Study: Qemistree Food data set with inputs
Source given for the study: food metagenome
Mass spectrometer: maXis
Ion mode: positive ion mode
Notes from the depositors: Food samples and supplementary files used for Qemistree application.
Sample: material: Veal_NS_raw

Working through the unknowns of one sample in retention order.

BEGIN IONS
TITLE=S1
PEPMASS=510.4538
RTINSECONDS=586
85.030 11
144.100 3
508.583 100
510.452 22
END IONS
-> Best ion formula, uncertain: C31H60NO4+. Some main peaks are unassigned, so the spectrum may be mixed.

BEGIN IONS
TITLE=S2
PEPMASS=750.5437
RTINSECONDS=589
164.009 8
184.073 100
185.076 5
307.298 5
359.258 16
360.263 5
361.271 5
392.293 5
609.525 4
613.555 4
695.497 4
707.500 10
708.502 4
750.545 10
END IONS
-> Best ion formula, uncertain: C43H77NO7P+. Likely class: Glycerophospholipids.
Fragment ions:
  307.298 C21H39O+
  359.258 C23H35O3+
  695.497 C40H72O7P+ loss of C3H5N
  707.500 C41H72O7P+ loss of C2H5N
  750.545 C43H77NO7P+ precursor

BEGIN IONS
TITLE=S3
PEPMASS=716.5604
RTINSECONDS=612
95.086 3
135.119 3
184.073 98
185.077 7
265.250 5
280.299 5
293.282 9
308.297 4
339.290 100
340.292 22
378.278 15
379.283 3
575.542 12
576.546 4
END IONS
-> Best ion formula, uncertain: C40H79NO7P+. Likely class: Glycerophospholipids.
Fragment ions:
  280.299 C19H38N+
  308.297 C20H38NO+
  339.290 C21H39O3+
  575.542 C38H71O3+ loss of C2H8NO4P

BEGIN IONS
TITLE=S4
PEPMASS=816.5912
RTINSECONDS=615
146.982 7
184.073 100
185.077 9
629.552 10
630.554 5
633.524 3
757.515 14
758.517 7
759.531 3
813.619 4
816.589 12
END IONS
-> Best ion formula, uncertain: C46H84NNaO7P+. Likely class: Glycerophospholipids.
Fragment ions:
  146.982 C2H5NaO4P+
  757.515 C43H75NaO7P+ loss of C3H9N
  816.589 C46H84NNaO7P+ precursor

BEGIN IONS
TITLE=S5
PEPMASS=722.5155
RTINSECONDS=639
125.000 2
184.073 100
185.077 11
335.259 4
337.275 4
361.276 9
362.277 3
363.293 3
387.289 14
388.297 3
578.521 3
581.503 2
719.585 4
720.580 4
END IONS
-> Best ion formula, uncertain: C41H73NO7P+. Likely class: Glycerophospholipids.
Fragment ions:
  361.276 C23H37O3+
  387.289 C25H39O3+

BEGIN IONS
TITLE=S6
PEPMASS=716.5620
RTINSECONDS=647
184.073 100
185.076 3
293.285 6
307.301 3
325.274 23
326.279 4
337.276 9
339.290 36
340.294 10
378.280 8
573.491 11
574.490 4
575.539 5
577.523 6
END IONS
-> Best ion formula, uncertain: C40H79NO7P+. Likely class: Glycerophospholipids.
Fragment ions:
  293.285 C20H37O+
  325.274 C20H37O3+
  337.276 C21H37O3+
  339.290 C21H39O3+
  378.280 C26H36NO+
  573.491 C37H65O4+ loss of C3H14NO3P
  575.539 C38H71O3+ loss of C2H8NO4P
  577.523 C37H69O4+ loss of C3H10NO3P

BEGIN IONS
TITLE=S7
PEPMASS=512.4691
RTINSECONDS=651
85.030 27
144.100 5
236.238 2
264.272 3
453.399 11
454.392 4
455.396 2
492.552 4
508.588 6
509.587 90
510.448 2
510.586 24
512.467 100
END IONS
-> Ion formula C31H62NO4+; adduct and structure open. A better scan would help confirm this.

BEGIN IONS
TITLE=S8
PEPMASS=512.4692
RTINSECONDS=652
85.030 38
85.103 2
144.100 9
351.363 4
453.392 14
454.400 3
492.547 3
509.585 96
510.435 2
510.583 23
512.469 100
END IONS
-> Ion formula C31H62NO4+; adduct and structure open. A better scan would help confirm this.

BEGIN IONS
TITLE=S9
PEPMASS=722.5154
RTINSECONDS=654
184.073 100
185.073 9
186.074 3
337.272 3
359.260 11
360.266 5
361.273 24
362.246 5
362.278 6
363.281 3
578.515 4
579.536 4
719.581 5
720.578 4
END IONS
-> Ion formula C41H73NO7P+; adduct and structure open. Likely class: Glycerophospholipids. A better scan would help confirm this.
Fragment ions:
  361.273 C23H37O3+
  362.246 C18H37NO4P+
  578.515 C36H68NO4+ loss of C5H5O3P
  579.536 C37H71O4+ loss of C4H2NO3P

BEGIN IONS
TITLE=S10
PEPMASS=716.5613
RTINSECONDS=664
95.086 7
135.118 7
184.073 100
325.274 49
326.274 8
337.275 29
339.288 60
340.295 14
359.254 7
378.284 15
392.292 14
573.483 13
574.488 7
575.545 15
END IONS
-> Best ion formula, uncertain: C40H79NO7P+. Likely class: Glycerophospholipids.
Fragment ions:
  95.086 C7H11+
  325.274 C20H37O3+
  337.275 C21H37O3+
  339.288 C21H39O3+
  392.292 C20H43NO4P+

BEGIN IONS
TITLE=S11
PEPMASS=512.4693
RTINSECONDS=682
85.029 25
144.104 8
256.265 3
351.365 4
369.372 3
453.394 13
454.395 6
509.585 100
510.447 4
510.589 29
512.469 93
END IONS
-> Losses from the precursor: C3H9N to 453.394. By mass alone: 85.029 C4H5O2+. No confident formula. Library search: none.

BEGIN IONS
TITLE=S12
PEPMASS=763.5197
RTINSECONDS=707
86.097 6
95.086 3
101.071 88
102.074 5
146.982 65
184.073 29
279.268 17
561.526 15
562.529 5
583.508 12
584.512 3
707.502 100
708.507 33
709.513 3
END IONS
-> By mass alone: 101.071 C4H9N2O+, 86.097 C5H12N+. No confident formula. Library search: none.

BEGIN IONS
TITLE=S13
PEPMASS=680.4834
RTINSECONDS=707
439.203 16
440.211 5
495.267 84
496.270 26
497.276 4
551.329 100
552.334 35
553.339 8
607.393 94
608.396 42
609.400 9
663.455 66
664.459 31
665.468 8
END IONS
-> Likely Tris(2,4-di-tert-butylphenyl)phosphate, CC(C)(C)c1ccc(OP(=O)(Oc2ccc(C(C)(C)C)cc2C(C)(C)C)Oc2ccc(C(C)(C)C)cc2C(C)(C)C)c(C(C)(C)C)c1 (C42H63O4P, [M+NH4]+). Likely class: Organic phosphoric acids and derivatives.
Possible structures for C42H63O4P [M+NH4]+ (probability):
  Tris(2,4-di-tert-butylphenyl)phosphate, CC(C)(C)c1ccc(OP(=O)(Oc2ccc(C(C)(C)C)cc2C(C)(C)C)Oc2ccc(C(C)(C)C)cc2C(C)(C)C)c(C(C)(C)C)c1, p=0.80
  something else, p=0.20
Fragment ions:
  439.203 C26H32O4P+
  495.267 C30H40O4P+ loss of C12H27N
  551.329 C34H48O4P+ loss of C8H19N
  607.393 C38H56O4P+ loss of C4H11N
  663.455 C42H64O4P+ loss of NH3

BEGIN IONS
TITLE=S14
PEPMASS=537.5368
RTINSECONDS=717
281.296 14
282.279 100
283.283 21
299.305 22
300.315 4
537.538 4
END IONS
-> Tentatively N-[2-(hexadecanoylamino)ethyl]hexadecanamide, CCCCCCCCCCCCCCCC(=O)NCCNC(=O)CCCCCCCCCCCCCCC or a related isomer (C34H68N2O2, [M+H]+). Likely class: Fatty Acyls.
Possible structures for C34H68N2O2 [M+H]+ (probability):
  N-[2-(hexadecanoylamino)ethyl]hexadecanamide, CCCCCCCCCCCCCCCC(=O)NCCNC(=O)CCCCCCCCCCCCCCC, p=0.68
  something else, p=0.32
Fragment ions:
  281.296 C18H37N2+
  282.279 C18H36NO+
  299.305 C18H39N2O+
  537.538 C34H69N2O2+ precursor

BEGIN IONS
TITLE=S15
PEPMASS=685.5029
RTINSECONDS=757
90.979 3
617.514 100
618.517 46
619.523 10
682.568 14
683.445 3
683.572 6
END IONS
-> Ranked ion formulas (unconfirmed): C46H69O2S+ (67% of fragment height). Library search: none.

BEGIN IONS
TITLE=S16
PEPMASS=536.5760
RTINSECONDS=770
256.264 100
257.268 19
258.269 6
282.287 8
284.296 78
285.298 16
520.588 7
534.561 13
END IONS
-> Best ion formula, uncertain: C36H74NO+.
Possible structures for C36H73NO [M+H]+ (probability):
  N-octadecyloctadecanamide, CCCCCCCCCCCCCCCCCCNC(=O)CCCCCCCCCCCCCCCCC, p=0.13
  CCCCCCCCCCCCCCCCCCCCNC(=O)CCCCCCCCCCCCCCC (in silico), p=0.13
  something else, p=0.74
Fragment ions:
  256.264 C16H34NO+
  284.296 C18H38NO+

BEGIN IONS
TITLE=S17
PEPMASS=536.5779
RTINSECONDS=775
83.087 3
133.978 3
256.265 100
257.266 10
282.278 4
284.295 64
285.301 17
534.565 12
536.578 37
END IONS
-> Best ion formula, uncertain: C36H74NO+.
Possible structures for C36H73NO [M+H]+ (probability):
  N-octadecyloctadecanamide, CCCCCCCCCCCCCCCCCCNC(=O)CCCCCCCCCCCCCCCCC, p=0.13
  CCCCCCCCCCCCCCCCCCCCNC(=O)CCCCCCCCCCCCCCC (in silico), p=0.13
  something else, p=0.74
Fragment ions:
  256.265 C16H34NO+
  282.278 C18H36NO+
  284.295 C18H38NO+
  536.578 C36H74NO+ precursor

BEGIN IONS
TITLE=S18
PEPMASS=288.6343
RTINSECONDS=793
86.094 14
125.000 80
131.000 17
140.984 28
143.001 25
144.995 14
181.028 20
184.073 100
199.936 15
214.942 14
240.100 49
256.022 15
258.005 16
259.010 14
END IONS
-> No confident formula. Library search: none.

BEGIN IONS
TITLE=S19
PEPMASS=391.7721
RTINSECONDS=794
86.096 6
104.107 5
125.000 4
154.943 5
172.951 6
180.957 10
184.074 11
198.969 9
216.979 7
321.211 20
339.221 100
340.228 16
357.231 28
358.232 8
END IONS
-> By mass alone: 104.107 C5H14NO+, 86.096 C5H12N+. No confident formula. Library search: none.

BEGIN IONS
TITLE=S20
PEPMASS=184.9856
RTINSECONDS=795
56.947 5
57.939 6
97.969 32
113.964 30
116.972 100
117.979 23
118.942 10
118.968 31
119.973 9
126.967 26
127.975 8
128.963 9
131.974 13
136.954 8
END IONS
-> Reads as inorganic or metal-containing ion.

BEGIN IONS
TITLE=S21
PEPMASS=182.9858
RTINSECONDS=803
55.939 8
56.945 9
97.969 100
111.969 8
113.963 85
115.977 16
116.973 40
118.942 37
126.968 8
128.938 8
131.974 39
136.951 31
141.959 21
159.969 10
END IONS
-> Reads as inorganic or metal-containing ion.
